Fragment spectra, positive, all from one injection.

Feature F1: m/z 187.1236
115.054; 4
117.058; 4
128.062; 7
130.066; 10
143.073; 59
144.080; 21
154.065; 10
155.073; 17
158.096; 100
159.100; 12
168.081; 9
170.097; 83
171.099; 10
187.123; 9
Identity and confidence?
[M+H]+ of C12H14N2; best candidate, uncertain: Tetrahydroharman, CC1NCCc2c1[nH]c1ccccc21. Retention time: 250 s.
Peaks:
- 115.054 C9H7+
- 130.066 C9H8N+
- 143.073 C10H9N+•
- 155.073 C11H9N+•
- 158.096 C11H12N+
- 170.097 C12H12N+
- 187.123 precursor
Chance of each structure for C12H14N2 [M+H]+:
- Tetrahydroharman, CC1NCCc2c1[nH]c1ccccc21 63%
- 1-methyl-2,3,4,5-tetrahydro-1H-pyrido[4,3-b]indole, CC1NCCc2[nH]c3ccccc3c21 6%
- something else 31%

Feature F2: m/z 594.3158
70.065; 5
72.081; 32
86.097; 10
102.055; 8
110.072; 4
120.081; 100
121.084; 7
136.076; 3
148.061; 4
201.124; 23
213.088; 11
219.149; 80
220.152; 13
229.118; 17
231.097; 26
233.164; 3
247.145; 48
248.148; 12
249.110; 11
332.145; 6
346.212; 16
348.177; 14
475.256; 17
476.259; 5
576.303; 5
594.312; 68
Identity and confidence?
Tentative formulas, best first: C31H45N3NaO7+ 0.10. Fragments with one fitting formula: 120.081 C8H10N+, 102.055 C4H8NO2+, 86.097 C5H12N+, 72.081 C4H10N+, 70.065 C4H8N+. Possible markers: 120.081 (phenylalanine immonium). Retention time: 315 s.

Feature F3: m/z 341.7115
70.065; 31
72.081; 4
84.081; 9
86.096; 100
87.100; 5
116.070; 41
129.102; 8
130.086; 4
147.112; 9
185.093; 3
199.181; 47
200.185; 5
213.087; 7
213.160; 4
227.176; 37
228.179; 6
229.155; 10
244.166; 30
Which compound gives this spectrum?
Fragments with one fitting formula: 129.102 C6H13N2O+, 116.070 C5H10NO2+, 86.096 C5H12N+, 84.081 C5H10N+, 70.065 C4H8N+. Possible markers: 86.096 (leucine or isoleucine immonium), 70.065 (proline immonium). Retention time: 264 s.

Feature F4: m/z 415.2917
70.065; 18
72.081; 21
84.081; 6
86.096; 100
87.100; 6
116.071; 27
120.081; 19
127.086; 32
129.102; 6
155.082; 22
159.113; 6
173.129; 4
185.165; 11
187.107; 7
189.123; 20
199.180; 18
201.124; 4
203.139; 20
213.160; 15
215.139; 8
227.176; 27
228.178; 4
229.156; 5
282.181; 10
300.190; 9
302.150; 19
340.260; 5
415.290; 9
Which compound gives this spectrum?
Tentative composition C20H39N4O5+. Retention time: 327 s.
Peaks:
- 70.065 C4H8N+
- 72.081 C4H10N+
- 84.081 C5H10N+
- 86.096 C5H12N+
- 116.071 C5H10NO2+
- 120.081 C8H10N+
- 127.086 C6H11N2O+
- 129.102 C6H13N2O+
- 155.082 C7H11N2O2+
- 159.113 C7H15N2O2+
- 173.129 C8H17N2O2+
- 185.165 C10H21N2O+
- 187.107 C8H15N2O3+
- 189.123 C8H17N2O3+
- 199.180 C11H23N2O+
- 203.139 C9H19N2O3+
- 213.160 C11H21N2O2+
- 215.139 C10H19N2O3+
- 282.181 C14H24N3O3+
- 300.190 C14H26N3O4+
- 340.260 C18H34N3O3+
- 415.290 precursor

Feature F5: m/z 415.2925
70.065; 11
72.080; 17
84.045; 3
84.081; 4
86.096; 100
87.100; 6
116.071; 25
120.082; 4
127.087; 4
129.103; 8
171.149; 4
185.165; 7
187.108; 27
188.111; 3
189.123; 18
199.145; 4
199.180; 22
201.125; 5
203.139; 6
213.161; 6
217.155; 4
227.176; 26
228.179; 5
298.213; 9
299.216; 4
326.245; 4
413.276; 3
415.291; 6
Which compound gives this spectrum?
Tentative composition C20H39N4O5+. Retention time: 294 s.
Peaks:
- 70.065 C4H8N+
- 72.080 C4H10N+
- 86.096 C5H12N+
- 116.071 C5H10NO2+
- 127.087 C6H11N2O+
- 129.103 C6H13N2O+
- 185.165 C10H21N2O+
- 187.108 C8H15N2O3+
- 189.123 C8H17N2O3+
- 199.180 C11H23N2O+
- 203.139 C9H19N2O3+
- 227.176 C12H23N2O2+
- 415.291 precursor

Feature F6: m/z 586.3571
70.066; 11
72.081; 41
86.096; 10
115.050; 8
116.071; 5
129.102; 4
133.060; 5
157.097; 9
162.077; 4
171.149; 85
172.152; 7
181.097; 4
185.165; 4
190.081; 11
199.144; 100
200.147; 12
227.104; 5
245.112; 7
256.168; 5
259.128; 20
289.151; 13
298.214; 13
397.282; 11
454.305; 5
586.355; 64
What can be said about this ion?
Fragments with one fitting formula: 171.149 C9H19N2O+, 157.097 C7H13N2O2+, 115.050 C4H7N2O2+, 86.096 C5H12N+, 72.081 C4H10N+, 70.066 C4H8N+. Retention time: 252 s.

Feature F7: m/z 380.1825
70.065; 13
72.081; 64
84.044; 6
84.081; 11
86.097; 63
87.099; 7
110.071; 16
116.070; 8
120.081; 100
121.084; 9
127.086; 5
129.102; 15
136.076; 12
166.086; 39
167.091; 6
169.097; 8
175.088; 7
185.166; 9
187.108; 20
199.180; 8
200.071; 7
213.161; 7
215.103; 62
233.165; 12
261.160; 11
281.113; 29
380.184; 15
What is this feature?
Tentatively Val-Asp-Phe, CC(C)C(N)C(=O)NC(CC(=O)O)C(=O)NC(Cc1ccccc1)C(=O)O or a related isomer (C18H25N3O6, [M+H]+). Likely class: Polypeptides. Retention time: 289 s.
Peaks:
- 70.065 C4H8N+
- 72.081 C4H10N+
- 84.044 C4H6NO+
- 84.081 C5H10N+
- 86.097 C5H12N+
- 110.071 C5H8N3+
- 116.070 C5H10NO2+
- 120.081 C8H10N+
- 127.086 C6H11N2O+
- 129.102 C6H13N2O+
- 136.076 C8H10NO+
- 166.086 C9H12NO2+
- 169.097 C8H13N2O2+
- 187.108 C8H15N2O3+
- 200.071 C12H10NO2+
- 215.103 C9H15N2O4+
- 233.165 C14H21N2O+
- 261.160 C15H21N2O2+
- 281.113 C13H17N2O5+
- 380.184 precursor
Chance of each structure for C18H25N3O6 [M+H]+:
- Val-Asp-Phe, CC(C)C(N)C(=O)NC(CC(=O)O)C(=O)NC(Cc1ccccc1)C(=O)O 56%
- something else 44%

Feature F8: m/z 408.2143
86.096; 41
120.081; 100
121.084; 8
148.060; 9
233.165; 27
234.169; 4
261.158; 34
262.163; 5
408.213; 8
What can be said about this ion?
C20H30N3O6+; most likely C20H29N3O6 as [M+H]+. No structure assigned. Retention time: 272 s.
Peaks:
- 86.096 C5H12N+
- 120.081 C8H10N+
- 148.060 C5H10NO4+
- 233.165 C14H21N2O+
- 408.213 precursor
Chance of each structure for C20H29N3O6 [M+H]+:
- Leu-Phe-Glu, CC(C)CC(N)C(=O)NC(Cc1ccccc1)C(=O)NC(CCC(=O)O)C(=O)O 28%
- Ile-Phe-Glu, CCC(C)C(N)C(=O)NC(Cc1ccccc1)C(=O)NC(CCC(=O)O)C(=O)O 17%
- something else 55%

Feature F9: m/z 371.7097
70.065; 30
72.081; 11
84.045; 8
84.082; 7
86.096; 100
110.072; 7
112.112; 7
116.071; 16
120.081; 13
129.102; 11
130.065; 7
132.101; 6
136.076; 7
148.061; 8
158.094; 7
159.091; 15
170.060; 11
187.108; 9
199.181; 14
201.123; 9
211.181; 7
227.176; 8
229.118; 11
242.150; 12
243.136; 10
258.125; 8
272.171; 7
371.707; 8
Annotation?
Fragments with one fitting formula: 159.091 C10H11N2+, 130.065 C9H8N+, 129.102 C6H13N2O+, 120.081 C8H10N+, 116.071 C5H10NO2+, 112.112 C7H14N+, 86.096 C5H12N+, 84.045 C4H6NO+, 72.081 C4H10N+, 70.065 C4H8N+. Possible markers: 159.091 (tryptophan immonium), 86.096 (leucine or isoleucine immonium), 70.065 (proline immonium). Retention time: 296 s.

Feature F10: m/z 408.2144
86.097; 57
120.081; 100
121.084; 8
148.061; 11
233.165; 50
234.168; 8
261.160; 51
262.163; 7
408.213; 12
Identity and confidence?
C20H30N3O6+; most likely C20H29N3O6 as [M+H]+. No structure assigned. Likely class: Polypeptides. Retention time: 244 s.
Peaks:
- 86.097 C5H12N+
- 120.081 C8H10N+
- 148.061 C5H10NO4+
- 233.165 C14H21N2O+
- 261.160 C15H21N2O2+
- 408.213 precursor
Chance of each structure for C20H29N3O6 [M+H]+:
- Leu-Phe-Glu, CC(C)CC(N)C(=O)NC(Cc1ccccc1)C(=O)NC(CCC(=O)O)C(=O)O 28%
- Ile-Phe-Glu, CCC(C)C(N)C(=O)NC(Cc1ccccc1)C(=O)NC(CCC(=O)O)C(=O)O 17%
- something else 55%

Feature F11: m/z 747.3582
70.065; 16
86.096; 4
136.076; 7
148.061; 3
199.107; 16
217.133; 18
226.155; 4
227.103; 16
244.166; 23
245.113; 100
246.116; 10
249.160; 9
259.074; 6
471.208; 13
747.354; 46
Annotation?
Fragments with one fitting formula: 136.076 C8H10NO+, 70.065 C4H8N+. Possible markers: 70.065 (proline immonium). Retention time: 311 s.

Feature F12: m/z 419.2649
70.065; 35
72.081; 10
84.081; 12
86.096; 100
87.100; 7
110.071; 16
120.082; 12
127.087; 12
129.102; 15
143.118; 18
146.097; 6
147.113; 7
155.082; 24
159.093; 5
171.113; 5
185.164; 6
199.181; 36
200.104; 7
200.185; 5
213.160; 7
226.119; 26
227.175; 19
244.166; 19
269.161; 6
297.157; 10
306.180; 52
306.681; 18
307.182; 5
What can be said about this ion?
Fragments with one fitting formula: 171.113 C8H15N2O2+, 155.082 C7H11N2O2+, 147.113 C6H15N2O2+, 146.097 C10H12N+, 143.118 C7H15N2O+, 129.102 C6H13N2O+, 127.087 C6H11N2O+, 110.071 C5H8N3+, 86.096 C5H12N+, 84.081 C5H10N+, 72.081 C4H10N+, 70.065 C4H8N+. Possible markers: 110.071 (histidine immonium), 86.096 (leucine or isoleucine immonium), 70.065 (proline immonium). Retention time: 297 s.

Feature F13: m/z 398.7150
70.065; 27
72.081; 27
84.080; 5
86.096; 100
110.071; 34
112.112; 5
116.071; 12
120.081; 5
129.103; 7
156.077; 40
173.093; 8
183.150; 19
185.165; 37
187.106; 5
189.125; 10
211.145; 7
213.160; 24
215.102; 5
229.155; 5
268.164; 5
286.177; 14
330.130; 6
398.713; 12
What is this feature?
Fragments with one fitting formula: 156.077 C6H10N3O2+, 129.103 C6H13N2O+, 116.071 C5H10NO2+, 110.071 C5H8N3+, 86.096 C5H12N+, 84.080 C5H10N+, 72.081 C4H10N+, 70.065 C4H8N+. Possible markers: 110.071 (histidine immonium), 86.096 (leucine or isoleucine immonium), 70.065 (proline immonium). Retention time: 281 s.

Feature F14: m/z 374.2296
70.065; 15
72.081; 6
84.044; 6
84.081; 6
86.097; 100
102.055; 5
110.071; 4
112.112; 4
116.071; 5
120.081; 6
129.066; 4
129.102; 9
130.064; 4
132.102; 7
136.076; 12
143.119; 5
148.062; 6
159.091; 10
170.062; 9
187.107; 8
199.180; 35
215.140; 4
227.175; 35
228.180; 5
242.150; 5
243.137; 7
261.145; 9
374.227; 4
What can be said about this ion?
Tentatively Ile-Ile-Glu, CCC(C)C(N)C(=O)NC(C(=O)NC(CCC(=O)O)C(=O)O)C(C)CC or a related isomer (C17H31N3O6, [M+H]+). Retention time: 285 s.
Peaks:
- 70.065 C4H8N+
- 72.081 C4H10N+
- 84.044 C4H6NO+
- 84.081 C5H10N+
- 86.097 C5H12N+
- 102.055 C4H8NO2+
- 110.071 C5H8N3+
- 112.112 C7H14N+
- 116.071 C5H10NO2+
- 120.081 C8H10N+
- 129.102 C6H13N2O+
- 130.064 C9H8N+
- 132.102 C6H14NO2+
- 136.076 C8H10NO+
- 143.119 C7H15N2O+
- 159.091 C10H11N2+
- 187.107 C8H15N2O3+
- 199.180 C11H23N2O+
- 227.175 C12H23N2O2+
- 242.150 C11H20N3O3+
- 261.145 C11H21N2O5+
- 374.227 precursor
Chance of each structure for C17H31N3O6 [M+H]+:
- Ile-Ile-Glu, CCC(C)C(N)C(=O)NC(C(=O)NC(CCC(=O)O)C(=O)O)C(C)CC 14%
- Leu-Leu-Glu, CC(C)CC(N)C(=O)NC(CC(C)C)C(=O)NC(CCC(=O)O)C(=O)O 10%
- Ile-Leu-Glu, CCC(C)C(N)C(=O)NC(CC(C)C)C(=O)NC(CCC(=O)O)C(=O)O 7%
- Leu-Ile-Glu, CCC(C)C(NC(=O)C(N)CC(C)C)C(=O)NC(CCC(=O)O)C(=O)O 5%
- something else 64%

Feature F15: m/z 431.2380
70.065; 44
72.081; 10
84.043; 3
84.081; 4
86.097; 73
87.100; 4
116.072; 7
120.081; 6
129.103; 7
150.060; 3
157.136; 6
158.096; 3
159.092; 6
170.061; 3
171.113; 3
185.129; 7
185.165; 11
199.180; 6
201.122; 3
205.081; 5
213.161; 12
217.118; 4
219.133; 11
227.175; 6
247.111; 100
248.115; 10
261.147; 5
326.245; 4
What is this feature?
Tentative formulas, best first: C19H32N6NaO4+ 0.38. Fragments with one fitting formula: 129.103 C6H13N2O+, 120.081 C8H10N+, 86.097 C5H12N+, 72.081 C4H10N+, 70.065 C4H8N+. Possible markers: 86.097 (leucine or isoleucine immonium), 70.065 (proline immonium). Retention time: 261 s.

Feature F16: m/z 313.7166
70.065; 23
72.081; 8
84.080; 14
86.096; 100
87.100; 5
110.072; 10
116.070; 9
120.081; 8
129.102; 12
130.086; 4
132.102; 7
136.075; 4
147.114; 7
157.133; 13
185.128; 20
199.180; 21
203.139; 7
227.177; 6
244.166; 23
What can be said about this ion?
Fragments with one fitting formula: 86.096 C5H12N+, 84.080 C5H10N+, 72.081 C4H10N+, 70.065 C4H8N+. Possible markers: 86.096 (leucine or isoleucine immonium), 70.065 (proline immonium). Retention time: 311 s.

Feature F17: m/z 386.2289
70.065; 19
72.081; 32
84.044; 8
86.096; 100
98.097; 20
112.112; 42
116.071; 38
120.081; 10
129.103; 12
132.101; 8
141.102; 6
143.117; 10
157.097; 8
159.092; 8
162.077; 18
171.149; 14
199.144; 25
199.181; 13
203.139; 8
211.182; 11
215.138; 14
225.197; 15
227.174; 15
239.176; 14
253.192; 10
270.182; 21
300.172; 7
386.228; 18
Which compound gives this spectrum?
Fragments with one fitting formula: 171.149 C9H19N2O+, 159.092 C10H11N2+, 157.097 C7H13N2O2+, 141.102 C7H13N2O+, 129.103 C6H13N2O+, 120.081 C8H10N+, 116.071 C5H10NO2+, 112.112 C7H14N+, 86.096 C5H12N+, 84.044 C4H6NO+, 72.081 C4H10N+, 70.065 C4H8N+. Possible markers: 86.096 (leucine or isoleucine immonium), 70.065 (proline immonium). Retention time: 316 s.

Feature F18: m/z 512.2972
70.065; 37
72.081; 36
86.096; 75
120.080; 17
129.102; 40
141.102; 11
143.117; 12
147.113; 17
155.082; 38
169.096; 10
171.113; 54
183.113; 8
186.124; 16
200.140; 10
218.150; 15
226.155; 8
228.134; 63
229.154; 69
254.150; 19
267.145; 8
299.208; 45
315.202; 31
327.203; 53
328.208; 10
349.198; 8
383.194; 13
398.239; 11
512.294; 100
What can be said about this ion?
Fragments with one fitting formula: 171.113 C8H15N2O2+, 155.082 C7H11N2O2+, 147.113 C6H15N2O2+, 141.102 C7H13N2O+, 129.102 C6H13N2O+, 120.080 C8H10N+, 86.096 C5H12N+, 72.081 C4H10N+, 70.065 C4H8N+. Possible markers: 120.080 (phenylalanine immonium), 86.096 (leucine or isoleucine immonium), 70.065 (proline immonium). Retention time: 328 s.

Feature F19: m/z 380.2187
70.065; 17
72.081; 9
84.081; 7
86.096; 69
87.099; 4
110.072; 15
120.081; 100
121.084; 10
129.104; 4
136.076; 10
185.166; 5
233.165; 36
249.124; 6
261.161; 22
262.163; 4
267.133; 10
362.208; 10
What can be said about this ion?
Tentatively Leu-Phe-Thr, CC(C)CC(N)C(=O)NC(Cc1ccccc1)C(=O)NC(C(=O)O)C(C)O or a related isomer (C19H29N3O5, [M+H]+). Likely class: Polypeptides. Retention time: 253 s.
Peaks:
- 70.065 C4H8N+
- 72.081 C4H10N+
- 84.081 C5H10N+
- 86.096 C5H12N+
- 110.072 C5H8N3+
- 120.081 C8H10N+
- 136.076 C8H10NO+
- 233.165 C14H21N2O+
- 249.124 C13H17N2O3+
- 267.133 C13H19N2O4+
- 362.208 C19H28N3O4+
Chance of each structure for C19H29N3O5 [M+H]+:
- Ile-Phe-Thr, CCC(C)C(N)C(=O)NC(Cc1ccccc1)C(=O)NC(C(=O)O)C(C)O 22%
- Leu-Phe-Thr, CC(C)CC(N)C(=O)NC(Cc1ccccc1)C(=O)NC(C(=O)O)C(C)O 19%
- something else 59%

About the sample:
Sample origin: Vibrio coralliilyticus
Mass spectrometer: impact II
Material: bacterial culture from coral isolate
Extract: fresh (wet) material
